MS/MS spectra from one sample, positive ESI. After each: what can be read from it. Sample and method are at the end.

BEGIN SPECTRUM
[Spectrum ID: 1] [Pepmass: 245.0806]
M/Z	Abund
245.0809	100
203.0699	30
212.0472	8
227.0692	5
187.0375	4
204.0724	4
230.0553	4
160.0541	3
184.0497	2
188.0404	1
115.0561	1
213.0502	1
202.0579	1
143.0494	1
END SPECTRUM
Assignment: Composition C14H13O4+; not identified further. A better scan would help confirm this. Retention time: 3.8 min.
Peak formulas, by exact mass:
245.0809 precursor
227.0692 C14H11O3+ loss of H2O
212.0472 C13H8O3+•
203.0699 C12H11O3+ loss of C2H2O
Ranked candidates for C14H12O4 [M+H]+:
Suberenone, COc1cc2oc(=O)ccc2cc1C=CC(C)=O: 0.16
7-methoxy-8-[(E)-3-oxobut-1-enyl]chromen-2-one, COc1ccc2ccc(=O)oc2c1C=CC(C)=O: 0.08
not listed: 0.76

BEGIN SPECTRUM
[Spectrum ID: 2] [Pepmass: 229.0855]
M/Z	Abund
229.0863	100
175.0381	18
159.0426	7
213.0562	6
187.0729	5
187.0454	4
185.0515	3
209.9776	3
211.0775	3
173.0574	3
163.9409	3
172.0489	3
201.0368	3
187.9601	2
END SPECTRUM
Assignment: Composition C14H13O3+; not identified further. Retention time: 3.8 min.

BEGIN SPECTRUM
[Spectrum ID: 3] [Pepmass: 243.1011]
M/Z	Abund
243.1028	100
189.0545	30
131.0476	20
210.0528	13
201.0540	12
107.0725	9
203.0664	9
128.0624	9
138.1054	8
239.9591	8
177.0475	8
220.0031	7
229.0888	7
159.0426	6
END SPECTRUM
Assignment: Mass differences fit C3H6 to 201.0540. Retention time: 3.7 min.

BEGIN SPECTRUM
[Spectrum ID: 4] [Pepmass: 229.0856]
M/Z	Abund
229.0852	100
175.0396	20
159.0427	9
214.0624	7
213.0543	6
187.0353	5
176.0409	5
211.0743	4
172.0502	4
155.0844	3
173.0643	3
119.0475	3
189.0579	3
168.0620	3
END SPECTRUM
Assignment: Composition C14H13O3+; not identified further. Retention time: 3.8 min.

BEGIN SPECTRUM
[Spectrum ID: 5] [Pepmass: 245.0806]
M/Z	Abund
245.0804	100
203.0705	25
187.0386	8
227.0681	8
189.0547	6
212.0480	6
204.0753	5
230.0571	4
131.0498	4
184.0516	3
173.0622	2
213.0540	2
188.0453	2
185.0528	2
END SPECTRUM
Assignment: Composition C14H13O4+; not identified further. A better scan would help confirm this. Retention time: 3.9 min.
Peak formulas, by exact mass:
245.0804 precursor
230.0571 C13H10O4+•
203.0705 C12H11O3+ loss of C2H2O
189.0547 C11H9O3+ loss of C3H4O
187.0386 C11H7O3+ loss of C3H6O
184.0516 C12H8O2+•
131.0498 C9H7O+ loss of C5H6O3
Ranked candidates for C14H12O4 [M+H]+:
Suberenone, COc1cc2oc(=O)ccc2cc1C=CC(C)=O: 0.16
7-methoxy-8-[(E)-3-oxobut-1-enyl]chromen-2-one, COc1ccc2ccc(=O)oc2c1C=CC(C)=O: 0.08
not listed: 0.76

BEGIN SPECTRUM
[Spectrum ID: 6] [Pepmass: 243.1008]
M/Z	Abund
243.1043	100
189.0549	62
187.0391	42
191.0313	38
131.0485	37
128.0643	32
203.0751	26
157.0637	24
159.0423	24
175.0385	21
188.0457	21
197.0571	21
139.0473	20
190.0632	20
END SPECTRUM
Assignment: Mass differences fit C4H8 to 187.0391, C5H8 to 175.0385. Retention time: 3.8 min.

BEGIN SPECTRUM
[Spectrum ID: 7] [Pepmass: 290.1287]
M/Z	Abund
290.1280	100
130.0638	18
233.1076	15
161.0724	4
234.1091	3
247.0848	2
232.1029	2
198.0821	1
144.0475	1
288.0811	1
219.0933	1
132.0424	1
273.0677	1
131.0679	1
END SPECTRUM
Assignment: C18H16N3O+; most likely C18H15N3O as [M+H]+. No structure assigned. A better scan would help confirm this. Retention time: 3.8 min.
Peak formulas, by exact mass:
290.1280 precursor
233.1076 C16H13N2+ loss of C2H3NO
130.0638 C9H8N+ loss of C9H8N2O
Ranked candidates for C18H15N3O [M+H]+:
2-(1H-indol-3-ylmethyl)-3-methyl-2,7-naphthyridin-1-one, Cc1cc2ccncc2c(=O)n1Cc1c[nH]c2ccccc12: 0.15
not listed: 0.85

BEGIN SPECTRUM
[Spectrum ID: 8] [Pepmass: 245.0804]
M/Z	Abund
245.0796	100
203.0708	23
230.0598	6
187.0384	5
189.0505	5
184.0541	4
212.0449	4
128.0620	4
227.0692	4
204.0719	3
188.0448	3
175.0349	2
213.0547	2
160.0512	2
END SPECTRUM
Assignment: Composition C14H13O4+; not identified further. A better scan would help confirm this. Retention time: 3.8 min.
Peak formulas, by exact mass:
245.0796 precursor
227.0692 C14H11O3+ loss of H2O
213.0547 C13H9O3+ loss of CH4O
203.0708 C12H11O3+ loss of C2H2O
187.0384 C11H7O3+ loss of C3H6O
128.0620 C10H8+•
Ranked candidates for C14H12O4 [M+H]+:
Demethylluvangetin, CC1(C)C=Cc2cc3ccc(=O)oc3c(O)c2O1: 0.04
Apiumetin, C=C(C)C1Cc2cc3ccc(=O)oc3c(O)c2O1: 0.03
3-Hydroxyxanthyletin, CC1(C)C=Cc2cc3cc(O)c(=O)oc3cc2O1: 0.03
C=C(C)C1Cc2c(cc3oc(=O)ccc3c2O)O1: 0.03
not listed: 0.87

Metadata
Organism: Citrus sinensis
Acquired on: maXis 4G
Preparation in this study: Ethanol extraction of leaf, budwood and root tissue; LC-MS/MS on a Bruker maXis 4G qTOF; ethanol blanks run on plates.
Strain: Parson Brown scion
Setting: orchard grove
Material: Leaf
Extract: ethanol
Health: Sick
Disease rating: 3.5
Genotype: rootstock Sour Orange
Study: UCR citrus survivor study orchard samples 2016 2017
